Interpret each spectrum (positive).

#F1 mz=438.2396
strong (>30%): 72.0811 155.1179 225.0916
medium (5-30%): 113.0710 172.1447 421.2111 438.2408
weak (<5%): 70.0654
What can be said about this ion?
Fragment formulas: 225.0916 C15H13O2+, 155.1179 C8H15N2O+, 72.0811 C4H10N+. Likely Lunarine, O=C1CCC23C=CC(=O)NCCCCNCCCNC(=O)C=Cc4ccc(c2c4)OC3C1 (C25H31N3O4, [M+H]+). Retention time: 147 s.
Candidates for C25H31N3O4 [M+H]+, with the chance of each: Lunarine, O=C1CCC23C=CC(=O)NCCCCNCCCNC(=O)C=Cc4ccc(c2c4)OC3C1: 0.72; O=C1CCC23C=CC(=O)NCCCNCCCCNC(=O)C=Cc4ccc(c2c4)OC3C1: 0.04; something else: 0.24

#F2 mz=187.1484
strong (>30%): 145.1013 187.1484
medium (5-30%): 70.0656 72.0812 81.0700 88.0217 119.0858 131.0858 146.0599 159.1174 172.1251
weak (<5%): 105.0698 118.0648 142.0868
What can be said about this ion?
Precursor loses C2H4 to 159.1174, C3H6 to 145.1013, C4H8 to 131.0858. Fragments with one fitting formula: 159.1174 C12H15+, 145.1013 C11H13+, 131.0858 C10H11+, 119.0858 C9H11+, 105.0698 C8H9+, 81.0700 C6H9+. Retention time: 142 s.

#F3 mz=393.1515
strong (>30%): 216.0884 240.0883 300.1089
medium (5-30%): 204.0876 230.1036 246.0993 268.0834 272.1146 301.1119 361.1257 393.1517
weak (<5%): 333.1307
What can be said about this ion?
Tentatively COC(=O)NC(C(=O)OC)C(O)Cc1c(C)nc2n(C)c3nc[nH]c3c(=O)n12 (C16H20N6O6, [M+H]+). Class: Carboxylic acids and derivatives. Retention time: 147 s.
Candidates for C16H20N6O6 [M+H]+, with the chance of each: COC(=O)NC(C(=O)OC)C(O)Cc1c(C)nc2n(C)c3nc[nH]c3c(=O)n12: 0.67; COC(=O)NC(CC(O)c1c(C)nc2n(C)c3nc[nH]c3c(=O)n12)C(=O)OC (in silico): 0.03; something else: 0.30

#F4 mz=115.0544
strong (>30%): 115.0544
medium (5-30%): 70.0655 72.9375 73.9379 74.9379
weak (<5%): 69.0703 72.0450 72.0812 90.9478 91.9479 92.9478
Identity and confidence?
Unassigned. Retention time: 165 s.

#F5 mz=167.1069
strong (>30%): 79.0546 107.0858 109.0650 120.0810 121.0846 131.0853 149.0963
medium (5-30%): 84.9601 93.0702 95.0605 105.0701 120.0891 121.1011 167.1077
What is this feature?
Precursor loses H2O to 149.0963, 2 H2O to 131.0853, CH2O2 to 121.1011, C2H4O2 to 107.0858. Fragments with one fitting formula: 149.0963 C10H13O+, 121.1011 C9H13+, 120.0810 C8H10N+, 109.0650 C7H9O+, 107.0858 C8H11+, 105.0701 C8H9+, 93.0702 C7H9+, 79.0546 C6H7+. Retention time: 164 s.

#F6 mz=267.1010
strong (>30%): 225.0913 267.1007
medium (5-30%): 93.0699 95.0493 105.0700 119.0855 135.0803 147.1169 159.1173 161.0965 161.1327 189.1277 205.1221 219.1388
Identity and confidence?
Tentative composition C17H15O3+. A better scan would help confirm this. Retention time: 149 s.

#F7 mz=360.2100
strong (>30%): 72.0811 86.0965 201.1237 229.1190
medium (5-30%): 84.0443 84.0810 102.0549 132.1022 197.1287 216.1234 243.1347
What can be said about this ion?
Fragments with one fitting formula: 132.1022 C6H14NO2+, 102.0549 C4H8NO2+, 86.0965 C5H12N+, 84.0810 C5H10N+, 84.0443 C4H6NO+, 72.0811 C4H10N+. Retention time: 144 s.

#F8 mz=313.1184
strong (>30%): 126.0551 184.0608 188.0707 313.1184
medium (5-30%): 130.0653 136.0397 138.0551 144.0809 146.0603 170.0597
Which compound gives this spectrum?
Assigned ions: 188.0707 C11H10NO2+, 184.0608 C8H10NO4+, 126.0551 C6H8NO2+. Tentatively Calipyridone C, Cc1cc(O)cc(=O)n1C(Cc1c[nH]c2ccccc12)C(=O)O (C17H16N2O4, [M+H]+). Retention time: 163 s.
Candidates for C17H16N2O4 [M+H]+, with the chance of each: Calipyridone C, Cc1cc(O)cc(=O)n1C(Cc1c[nH]c2ccccc12)C(=O)O: 0.52; something else: 0.48

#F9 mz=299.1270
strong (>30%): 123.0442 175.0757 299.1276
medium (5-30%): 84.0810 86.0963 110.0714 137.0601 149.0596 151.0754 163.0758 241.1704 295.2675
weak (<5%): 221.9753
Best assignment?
Ranked ion formulas (unconfirmed): C13H20ClN4O2+ (85% of fragment height). Fragments with one fitting formula: 137.0601 C8H9O2+, 123.0442 C7H7O2+, 110.0714 C5H8N3+, 86.0963 C5H12N+, 84.0810 C5H10N+. Retention time: 152 s.

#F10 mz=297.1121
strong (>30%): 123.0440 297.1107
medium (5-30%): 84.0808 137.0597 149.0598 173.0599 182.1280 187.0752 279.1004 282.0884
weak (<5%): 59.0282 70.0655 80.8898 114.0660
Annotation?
Fragments with one fitting formula: 123.0440 C7H7O2+, 84.0808 C5H10N+. Retention time: 145 s.

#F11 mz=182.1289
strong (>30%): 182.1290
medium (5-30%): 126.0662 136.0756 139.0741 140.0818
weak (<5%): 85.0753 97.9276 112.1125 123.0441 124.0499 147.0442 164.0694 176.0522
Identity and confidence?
Peaks explained: 140.0818 C6H10N3O+, 136.0756 C8H10NO+, 126.0662 C5H8N3O+. C9H16N3O+; most likely C9H15N3O as [M+H]+. No structure assigned. Retention time: 145 s.

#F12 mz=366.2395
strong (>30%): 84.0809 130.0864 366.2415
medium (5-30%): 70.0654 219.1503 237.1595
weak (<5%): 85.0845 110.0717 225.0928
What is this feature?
Ranked ion formulas (unconfirmed): C19H32N3O4+ (79% of fragment height). Fragments with one fitting formula: 130.0864 C6H12NO2+, 84.0809 C5H10N+, 70.0654 C4H8N+. Retention time: 147 s.

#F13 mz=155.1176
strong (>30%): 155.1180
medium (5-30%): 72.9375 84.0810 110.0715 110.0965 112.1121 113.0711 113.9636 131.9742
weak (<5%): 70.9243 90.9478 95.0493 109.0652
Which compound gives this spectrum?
The ion is C8H15N2O+. May be an in-source fragment. Retention time: 148 s.

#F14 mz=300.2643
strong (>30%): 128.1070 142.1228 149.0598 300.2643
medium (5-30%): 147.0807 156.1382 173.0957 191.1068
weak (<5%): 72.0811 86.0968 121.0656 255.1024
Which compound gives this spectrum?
Tentative composition C16H34N3O2+. A better scan would help confirm this. Retention time: 156 s.

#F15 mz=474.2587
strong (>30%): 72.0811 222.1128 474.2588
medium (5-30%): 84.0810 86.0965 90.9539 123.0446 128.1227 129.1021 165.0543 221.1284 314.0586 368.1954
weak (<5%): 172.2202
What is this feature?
Fragments with one fitting formula: 129.1021 C6H13N2O+, 123.0446 C7H7O2+, 86.0965 C5H12N+, 84.0810 C5H10N+, 72.0811 C4H10N+. Retention time: 144 s.

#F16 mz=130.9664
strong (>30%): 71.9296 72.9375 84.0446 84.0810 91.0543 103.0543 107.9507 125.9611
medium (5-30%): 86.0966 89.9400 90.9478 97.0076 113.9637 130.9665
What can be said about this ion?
Reads as inorganic or metal-containing ion. Retention time: 151 s.

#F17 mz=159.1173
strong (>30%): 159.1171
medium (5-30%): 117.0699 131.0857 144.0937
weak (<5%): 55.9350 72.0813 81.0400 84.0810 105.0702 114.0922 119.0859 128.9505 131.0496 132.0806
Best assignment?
Precursor loses C2H4 to 131.0857, C3H6 to 117.0699. Fragments with one fitting formula: 131.0857 C10H11+, 119.0859 C9H11+, 117.0699 C9H9+, 105.0702 C8H9+. Retention time: 144 s.

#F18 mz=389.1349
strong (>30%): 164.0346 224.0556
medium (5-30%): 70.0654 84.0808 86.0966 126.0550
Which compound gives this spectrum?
C19H21N2O7+; most likely C19H20N2O7 as [M+H]+. No structure assigned. Class: Carboxylic acids and derivatives. A better scan would help confirm this. Retention time: 155 s.

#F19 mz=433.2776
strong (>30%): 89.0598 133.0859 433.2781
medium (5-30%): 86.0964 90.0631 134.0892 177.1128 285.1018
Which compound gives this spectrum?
C18H37N6O6+; most likely C18H33N5O6 as [M+NH4]+. No structure assigned. This ion alone may not settle the call. Retention time: 157 s.

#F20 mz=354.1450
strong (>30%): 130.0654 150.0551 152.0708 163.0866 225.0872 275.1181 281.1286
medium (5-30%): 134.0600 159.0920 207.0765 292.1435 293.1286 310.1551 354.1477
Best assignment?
C19H20N3O4+; most likely C19H19N3O4 as [M+H]+. No structure assigned. Retention time: 153 s.
Candidates for C19H19N3O4 [M+H]+, with the chance of each: Cc1ncc(CO)c(C2NC(C(=O)O)Cc3c2[nH]c2ccccc32)c1O: 0.46; Cc1ncc(CO)c(C=NC(Cc2c[nH]c3ccccc23)C(=O)O)c1O: 0.09; O=C(O)C1=CC(=CC=NC(Cc2c[nH]c3ccccc23)C(=O)O)CCN1: 0.03; something else: 0.42

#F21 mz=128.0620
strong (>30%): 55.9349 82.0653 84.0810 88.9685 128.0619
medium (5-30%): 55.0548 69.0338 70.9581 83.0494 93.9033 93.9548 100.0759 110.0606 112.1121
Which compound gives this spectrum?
No annotation. Retention time: 151 s.

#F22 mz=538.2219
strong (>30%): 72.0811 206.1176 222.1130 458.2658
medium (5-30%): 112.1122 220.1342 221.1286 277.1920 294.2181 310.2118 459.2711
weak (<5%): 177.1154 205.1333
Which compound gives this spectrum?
Peaks explained: 458.2658 C25H36N3O5+, 222.1130 C12H16NO3+, 206.1176 C12H16NO2+, 72.0811 C4H10N+. C25H36N3O8S+; most likely C25H35N3O8S as [M+H]+. No structure assigned. Retention time: 156 s.

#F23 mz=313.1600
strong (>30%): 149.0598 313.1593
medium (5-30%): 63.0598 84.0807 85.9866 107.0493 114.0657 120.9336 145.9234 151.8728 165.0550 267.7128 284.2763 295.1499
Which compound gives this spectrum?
Ranked ion formulas (unconfirmed): C11H25N2O8+ (46% of fragment height). The first would be C11H24N2O8 as [M+H]+. Under C11H25N2O8+: main product ions: 295.1499 C11H23N2O7+, 165.0550 C9H9O3+, 149.0598 C9H9O2+, 107.0493 C7H7O+, 85.9866 C2NO3+, 84.0807 C5H10N+. Precursor loses H2O to 295.1499. Retention time: 152 s.

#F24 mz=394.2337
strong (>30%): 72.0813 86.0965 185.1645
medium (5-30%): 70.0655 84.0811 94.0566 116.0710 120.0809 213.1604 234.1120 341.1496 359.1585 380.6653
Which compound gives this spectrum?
Assigned ions: 185.1645 C10H21N2O+, 86.0965 C5H12N+. C20H32N3O5+; most likely C20H31N3O5 as [M+H]+. No structure assigned. Class: Polypeptides. Retention time: 143 s.
Candidates for C20H31N3O5 [M+H]+, with the chance of each: Ile-Val-Tyr, CCC(C)C(N)C(=O)NC(C(=O)NC(Cc1ccc(O)cc1)C(=O)O)C(C)C: 0.06; Val-Ile-Tyr, CCC(C)C(NC(=O)C(N)C(C)C)C(=O)NC(Cc1ccc(O)cc1)C(=O)O: 0.05; something else: 0.89

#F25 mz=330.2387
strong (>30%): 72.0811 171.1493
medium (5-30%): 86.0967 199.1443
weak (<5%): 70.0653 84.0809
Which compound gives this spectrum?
Assigned ions: 199.1443 C10H19N2O2+, 171.1493 C9H19N2O+, 86.0967 C5H12N+, 84.0809 C5H10N+, 72.0811 C4H10N+, 70.0653 C4H8N+. C16H32N3O4+; most likely C16H31N3O4 as [M+H]+. No structure assigned. Retention time: 154 s.
Candidates for C16H31N3O4 [M+H]+, with the chance of each: Val-Val-Leu, CC(C)CC(NC(=O)C(NC(=O)C(N)C(C)C)C(C)C)C(=O)O: 0.29; Val-Val-Ile, CCC(C)C(NC(=O)C(NC(=O)C(N)C(C)C)C(C)C)C(=O)O: 0.18; something else: 0.53

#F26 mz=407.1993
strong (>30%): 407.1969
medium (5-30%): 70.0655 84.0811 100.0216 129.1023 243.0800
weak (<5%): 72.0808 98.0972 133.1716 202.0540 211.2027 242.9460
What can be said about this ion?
Ranked ion formulas (unconfirmed): C21H31N2O4S+ (83% of fragment height). The first would be C21H30N2O4S as [M+H]+. Under C21H31N2O4S+: assigned ions: 243.0800 C10H15N2O3S+, 129.1023 C6H13N2O+, 84.0811 C5H10N+. Retention time: 150 s.

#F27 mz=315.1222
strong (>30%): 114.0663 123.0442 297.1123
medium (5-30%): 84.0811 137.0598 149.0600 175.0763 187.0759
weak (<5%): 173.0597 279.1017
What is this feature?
Tentative composition C18H19O5+. This ion alone may not settle the call. Retention time: 145 s.

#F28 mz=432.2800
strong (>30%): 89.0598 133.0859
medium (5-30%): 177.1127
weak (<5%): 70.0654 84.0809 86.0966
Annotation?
Peaks explained: 177.1127 C8H17O4+, 133.0859 C6H13O3+, 89.0598 C4H9O2+. Likely Nonaethylene glycol, OCCOCCOCCOCCOCCOCCOCCOCCOCCO (C18H38O10, [M+NH4]+). Class: Organooxygen compounds. Retention time: 158 s.
Candidates for C18H38O10 [M+NH4]+, with the chance of each: Nonaethylene glycol, OCCOCCOCCOCCOCCOCCOCCOCCOCCO: 0.86; something else: 0.14

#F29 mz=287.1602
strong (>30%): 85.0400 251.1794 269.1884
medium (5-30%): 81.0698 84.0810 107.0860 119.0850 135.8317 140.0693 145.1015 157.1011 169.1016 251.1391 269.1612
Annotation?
C13H23N2O5+; most likely C13H22N2O5 as [M+H]+. No structure assigned. A better scan would help confirm this. Retention time: 156 s.
Candidates for C13H22N2O5 [M+H]+, with the chance of each: O=C(O)CCCCCCCC(C(=O)O)C1CNC(=O)N1 (in silico): 0.12; something else: 0.88

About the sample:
Organism: Mus musculus
MS platform: Q Exactive
Study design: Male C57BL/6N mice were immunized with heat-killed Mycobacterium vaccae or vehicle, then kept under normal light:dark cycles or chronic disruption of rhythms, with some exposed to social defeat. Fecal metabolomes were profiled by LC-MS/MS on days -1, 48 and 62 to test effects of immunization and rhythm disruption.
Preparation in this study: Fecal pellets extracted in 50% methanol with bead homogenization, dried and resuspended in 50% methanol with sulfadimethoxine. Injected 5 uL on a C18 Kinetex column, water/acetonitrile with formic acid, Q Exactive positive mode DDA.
Sample: strain: C57BL/6N; method: C18 reverse phase, positive mode, Q Exactive; time: day 62; setting: normal light:dark cycle; material: feces; latitude and longitude as deposited: 40.10 N, 107.25 W; social defeat: SD; treatment: vehicle (borate-buffered saline)
Study: ONR Primary - Stool
